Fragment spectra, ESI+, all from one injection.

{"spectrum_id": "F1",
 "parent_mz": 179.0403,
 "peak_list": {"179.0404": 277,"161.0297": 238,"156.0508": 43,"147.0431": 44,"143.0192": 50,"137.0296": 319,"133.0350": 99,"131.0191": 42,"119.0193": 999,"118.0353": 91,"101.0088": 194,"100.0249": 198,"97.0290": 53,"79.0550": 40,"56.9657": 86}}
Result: Mass differences fit H2O to 161.0297, C2H2O to 137.0296, C2H4O2 to 119.0193. Formula: undetermined. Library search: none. Energy setting: 27.5.

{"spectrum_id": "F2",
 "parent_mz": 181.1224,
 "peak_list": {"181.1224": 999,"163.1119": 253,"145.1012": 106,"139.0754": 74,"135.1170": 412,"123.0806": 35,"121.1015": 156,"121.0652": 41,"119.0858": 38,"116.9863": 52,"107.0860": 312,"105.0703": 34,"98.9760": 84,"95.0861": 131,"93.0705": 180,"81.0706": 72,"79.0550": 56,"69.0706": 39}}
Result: Likely Dihydroactinidiolide, CC1(C)CCCC2(C)OC(=O)C=C12 (C11H16O2, [M+H]+). Class: Benzofurans. Estimated probability 0.82. Energy setting: 27.5.
Structure candidates for C11H16O2 [M+H]+, most likely first: Dihydroactinidiolide, CC1(C)CCCC2(C)OC(=O)C=C12 (82%); none of these (18%)
Fragment ions: 69.0706: C5H9+; 79.0550: C6H7+; 81.0706: C6H9+; 93.0705: C7H9+ loss of C4H8O2; 95.0861: C7H11+ loss of C4H6O2; 105.0703: C8H9+ loss of C3H8O2; 107.0860: C8H11+ loss of C3H6O2; 119.0858: C9H11+ loss of C2H6O2; 121.0652: C8H9O+ loss of C3H8O; 121.1015: C9H13+ loss of C2H4O2; 123.0806: C8H11O+ loss of C3H6O; 135.1170: C10H15+ loss of CH2O2; 139.0754: C8H11O2+ loss of C3H6; 145.1012: C11H13+ loss of 2 H2O; 163.1119: C11H15O+ loss of H2O; 181.1224: C11H17O2+ precursor

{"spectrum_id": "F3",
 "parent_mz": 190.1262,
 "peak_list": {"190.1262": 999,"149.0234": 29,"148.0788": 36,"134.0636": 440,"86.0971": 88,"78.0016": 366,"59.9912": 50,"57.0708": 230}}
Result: C9H20NOS+; most likely C9H19NOS as [M+H]+. No structure assigned. Estimated probability 0.86. Energy setting: 27.5.
Fragment ions: 57.0708: C4H9+; 59.9912: CH2NS+; 78.0016: CH4NOS+; 86.0971: C5H12N+; 134.0636: C5H12NOS+ loss of C4H8; 148.0788: C6H14NOS+ loss of C3H6; 190.1262: C9H20NOS+ precursor

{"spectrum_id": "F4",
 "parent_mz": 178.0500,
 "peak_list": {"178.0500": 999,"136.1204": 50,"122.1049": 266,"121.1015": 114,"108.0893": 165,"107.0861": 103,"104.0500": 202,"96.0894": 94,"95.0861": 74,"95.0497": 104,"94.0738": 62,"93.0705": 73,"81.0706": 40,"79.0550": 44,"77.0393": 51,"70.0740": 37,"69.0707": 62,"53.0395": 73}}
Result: Best ion formula, uncertain: C9H8NO3+. Energy setting: 27.5.

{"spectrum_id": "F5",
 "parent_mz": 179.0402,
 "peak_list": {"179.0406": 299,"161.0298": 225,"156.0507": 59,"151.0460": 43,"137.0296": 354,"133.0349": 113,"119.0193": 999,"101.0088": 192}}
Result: Mass differences fit H2O to 161.0298, C2H2O to 137.0296, CH2O2 to 133.0349, C2H4O2 to 119.0193. Formula: undetermined. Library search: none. Energy setting: 27.5.

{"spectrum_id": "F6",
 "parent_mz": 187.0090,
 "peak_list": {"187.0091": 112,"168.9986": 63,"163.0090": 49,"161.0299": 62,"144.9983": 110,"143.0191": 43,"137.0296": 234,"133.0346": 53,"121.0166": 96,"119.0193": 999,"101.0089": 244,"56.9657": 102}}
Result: Mass differences fit C2H2O to 144.9983, C3H2O3 to 101.0089. Formula: undetermined. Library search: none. Energy setting: 27.5.

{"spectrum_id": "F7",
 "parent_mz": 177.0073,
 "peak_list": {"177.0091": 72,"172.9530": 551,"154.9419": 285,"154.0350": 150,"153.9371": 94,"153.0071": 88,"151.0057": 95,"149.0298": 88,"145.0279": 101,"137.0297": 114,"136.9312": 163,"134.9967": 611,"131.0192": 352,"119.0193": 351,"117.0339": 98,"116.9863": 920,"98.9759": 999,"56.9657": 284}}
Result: Likely calcium adduct ion: CaC4H9O5+. Estimated probability 0.76. Energy setting: 27.5.

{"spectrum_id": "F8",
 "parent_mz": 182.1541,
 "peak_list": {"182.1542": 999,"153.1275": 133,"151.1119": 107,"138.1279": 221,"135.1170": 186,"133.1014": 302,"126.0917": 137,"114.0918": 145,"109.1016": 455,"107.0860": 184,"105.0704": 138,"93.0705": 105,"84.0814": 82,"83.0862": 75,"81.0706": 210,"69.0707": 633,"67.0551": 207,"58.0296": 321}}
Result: C11H20NO+; most likely C11H19NO as [M+H]+. No structure assigned. Estimated probability 0.84. Energy setting: 27.5.
Fragment ions: 58.0296: C2H4NO+; 67.0551: C5H7+; 69.0707: C5H9+; 81.0706: C6H9+; 83.0862: C6H11+ loss of C5H9NO; 84.0814: C5H10N+ loss of C6H10O; 93.0705: C7H9+ loss of C4H11NO; 105.0704: C8H9+ loss of C3H11NO; 107.0860: C8H11+ loss of C3H9NO; 109.1016: C8H13+ loss of C3H7NO; 114.0918: C6H12NO+ loss of C5H8; 126.0917: C7H12NO+ loss of C4H8; 133.1014: C10H13+ loss of CH7NO; 135.1170: C10H15+ loss of CH5NO; 138.1279: C9H16N+ loss of C2H4O; 151.1119: C10H15O+ loss of CH5N; 153.1275: C10H17O+ loss of CH3N; 182.1542: C11H20NO+ precursor

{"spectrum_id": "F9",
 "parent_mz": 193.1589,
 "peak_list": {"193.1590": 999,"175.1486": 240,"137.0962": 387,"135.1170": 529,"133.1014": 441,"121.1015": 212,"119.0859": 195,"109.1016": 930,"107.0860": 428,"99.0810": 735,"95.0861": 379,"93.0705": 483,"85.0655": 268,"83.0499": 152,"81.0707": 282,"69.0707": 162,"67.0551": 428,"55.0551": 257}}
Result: C13H21O+; most likely C13H20O as [M+H]+. No structure assigned. Estimated probability 0.76. Energy setting: 27.5.
Structure candidates for C13H20O [M+H]+, most likely first: Ionone, CC(=O)C=CC1C(C)=CCCC1(C)C (13%); pseudoionone, CC(=O)C=CC=C(C)CCC=C(C)C (13%); Edulan II, CC1CC=C2C(C)(C)CC=CC2(C)O1 (3%); none of these (71%)
Fragment ions: 55.0551: C4H7+; 67.0551: C5H7+; 69.0707: C5H9+; 81.0707: C6H9+; 83.0499: C5H7O+; 85.0655: C5H9O+; 93.0705: C7H9+; 95.0861: C7H11+ loss of C6H10O; 99.0810: C6H11O+ loss of C7H10; 107.0860: C8H11+ loss of C5H10O; 109.1016: C8H13+ loss of C5H8O; 119.0859: C9H11+ loss of C4H10O; 121.1015: C9H13+ loss of C4H8O; 133.1014: C10H13+ loss of C3H8O; 135.1170: C10H15+ loss of C3H6O; 137.0962: C9H13O+ loss of C4H8; 175.1486: C13H19+ loss of H2O; 193.1590: C13H21O+ precursor

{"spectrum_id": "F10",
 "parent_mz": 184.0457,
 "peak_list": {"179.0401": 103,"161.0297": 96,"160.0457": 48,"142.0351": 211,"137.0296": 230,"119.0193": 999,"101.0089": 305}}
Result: Likely magnesium adduct ion: MgC6H10NO4+. Estimated probability 0.63. Energy setting: 27.5.

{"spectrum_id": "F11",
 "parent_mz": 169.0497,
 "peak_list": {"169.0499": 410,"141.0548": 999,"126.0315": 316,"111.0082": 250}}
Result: [M+H]+ of C8H8O4; best candidate, uncertain: 2,6-Dimethoxyquinone, COC1=CC(=O)C=C(OC)C1=O. Class: Organooxygen compounds. Estimated probability 0.68. Energy setting: 27.5.
Structure candidates for C8H8O4 [M+H]+, most likely first: 2,6-Dimethoxyquinone, COC1=CC(=O)C=C(OC)C1=O (68%); 2,5-Dimethoxy-1,4-benzoquinone, COC1=CC(=O)C(OC)=CC1=O (8%); 4,5-dimethoxycyclohexa-3,5-diene-1,2-dione, COC1=CC(=O)C(=O)C=C1OC (7%); 3,5-dimethoxycyclohexa-3,5-diene-1,2-dione, COC1=CC(=O)C(=O)C(OC)=C1 (3%); none of these (14%)
Fragment ions: 111.0082: C5H3O3+ loss of C3H6O; 126.0315: C6H6O3+•; 141.0548: C7H9O3+ loss of CO; 169.0499: C8H9O4+ precursor

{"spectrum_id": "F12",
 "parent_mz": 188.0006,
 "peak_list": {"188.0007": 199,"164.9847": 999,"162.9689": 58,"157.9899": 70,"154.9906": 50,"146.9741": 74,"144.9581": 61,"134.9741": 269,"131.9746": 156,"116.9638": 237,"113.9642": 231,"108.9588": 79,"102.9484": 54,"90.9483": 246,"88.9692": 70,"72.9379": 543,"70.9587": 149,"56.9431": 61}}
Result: Reads as inorganic or metal-containing ion. Estimated probability 0.80. Energy setting: 27.5.

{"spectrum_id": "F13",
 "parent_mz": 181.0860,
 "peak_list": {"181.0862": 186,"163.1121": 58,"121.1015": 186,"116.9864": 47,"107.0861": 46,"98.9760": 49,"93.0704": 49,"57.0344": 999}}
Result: C10H13O3+; most likely C10H12O3 as [M+H]+. No structure assigned. Estimated probability 0.80. Energy setting: 27.5.
Structure candidates for C10H12O3 [M+H]+, most likely first: CCC(=O)c1ccc(O)c(OC)c1 (27%); none of these (73%)
Fragment ions: 57.0344: C3H5O+; 93.0704: C7H9+ loss of C3H4O3; 107.0861: C8H11+ loss of C2H2O3; 181.0862: C10H13O3+ precursor

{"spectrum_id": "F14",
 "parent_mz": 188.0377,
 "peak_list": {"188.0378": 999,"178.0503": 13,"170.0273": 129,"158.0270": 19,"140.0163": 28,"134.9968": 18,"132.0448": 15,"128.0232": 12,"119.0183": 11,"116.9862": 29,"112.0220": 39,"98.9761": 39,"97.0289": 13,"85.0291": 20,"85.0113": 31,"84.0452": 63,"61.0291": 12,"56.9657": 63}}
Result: C7H10NO3S+; most likely C7H9NO3S as [M+H]+. No structure assigned. Estimated probability 0.83. Energy setting: 27.5.
Fragment ions: 61.0291: C2H5O2+; 84.0452: C4H6NO+; 85.0113: C4H5S+; 85.0291: C4H5O2+; 97.0289: C5H5O2+ loss of C2H5NOS; 112.0220: C5H6NS+ loss of C2H4O3; 140.0163: C6H6NOS+ loss of CH4O2; 158.0270: C6H8NO2S+ loss of CH2O; 170.0273: C7H8NO2S+ loss of H2O; 188.0378: C7H10NO3S+ precursor

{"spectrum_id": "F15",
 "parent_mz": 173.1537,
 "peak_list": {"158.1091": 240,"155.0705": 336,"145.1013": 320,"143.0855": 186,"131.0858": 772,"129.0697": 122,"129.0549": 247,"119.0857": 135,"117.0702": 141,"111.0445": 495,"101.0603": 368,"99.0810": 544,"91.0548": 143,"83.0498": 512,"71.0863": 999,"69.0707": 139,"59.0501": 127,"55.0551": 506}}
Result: C10H21O2+; most likely C10H20O2 as [M+H]+. No structure assigned. Energy setting: 27.5.

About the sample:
Species named by the depositors: Nephrolepis auriculata
Instrument: Q Exactive
Data set: Reference metabolome of Nephrolepis auriculata, several tissues, redundant spectra removed
